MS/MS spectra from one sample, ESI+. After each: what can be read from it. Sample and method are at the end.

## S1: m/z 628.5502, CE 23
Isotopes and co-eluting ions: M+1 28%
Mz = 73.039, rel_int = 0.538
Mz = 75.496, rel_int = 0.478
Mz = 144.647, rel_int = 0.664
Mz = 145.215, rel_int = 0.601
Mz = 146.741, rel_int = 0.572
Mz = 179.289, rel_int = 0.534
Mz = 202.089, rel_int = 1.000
Best ion formula, uncertain: C37H74NO6+. A better scan would help confirm this. Much of the strong signal is not assigned to this ion. RT 6.0 min.

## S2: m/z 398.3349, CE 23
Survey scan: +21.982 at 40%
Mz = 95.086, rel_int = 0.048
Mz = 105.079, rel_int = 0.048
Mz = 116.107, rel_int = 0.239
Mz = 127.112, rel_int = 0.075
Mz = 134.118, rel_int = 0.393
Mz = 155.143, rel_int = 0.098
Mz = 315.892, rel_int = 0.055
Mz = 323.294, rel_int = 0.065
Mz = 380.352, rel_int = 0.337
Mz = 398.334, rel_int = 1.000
Best ion formula, uncertain: C24H45O4+. What was isolated is the M+1 isotope of that ion. RT 6.0 min.

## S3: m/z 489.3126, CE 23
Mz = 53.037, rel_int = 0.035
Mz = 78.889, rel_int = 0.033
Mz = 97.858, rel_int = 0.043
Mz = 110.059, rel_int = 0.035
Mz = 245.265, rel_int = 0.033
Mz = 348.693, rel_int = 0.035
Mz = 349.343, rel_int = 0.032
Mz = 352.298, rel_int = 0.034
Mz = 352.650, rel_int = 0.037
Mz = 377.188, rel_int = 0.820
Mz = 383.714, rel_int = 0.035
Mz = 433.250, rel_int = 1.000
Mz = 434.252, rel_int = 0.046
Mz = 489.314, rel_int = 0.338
Mass differences fit C4H8 to 433.250. Best ion formula, uncertain: C29H46O4P+. A better scan would help confirm this. The spectrum may be mixed. RT 6.0 min.

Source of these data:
Sample origin: Homo sapiens
Acquired on: Thermo Orbitrap Exploris 240
Preparation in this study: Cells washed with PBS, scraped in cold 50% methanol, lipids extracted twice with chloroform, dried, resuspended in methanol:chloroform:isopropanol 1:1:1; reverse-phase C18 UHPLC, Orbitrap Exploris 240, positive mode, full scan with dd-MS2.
This injection: strain: HFF-hTERT fibroblasts; time: 48 hours post infection; treatment: HCMV infection (TB40/E-GFP); material: cultured fibroblast cells; chromatography: Reversed phase; Phenomenex Kinetex C18 (100 x 2.1mm,2.6um)
Dataset: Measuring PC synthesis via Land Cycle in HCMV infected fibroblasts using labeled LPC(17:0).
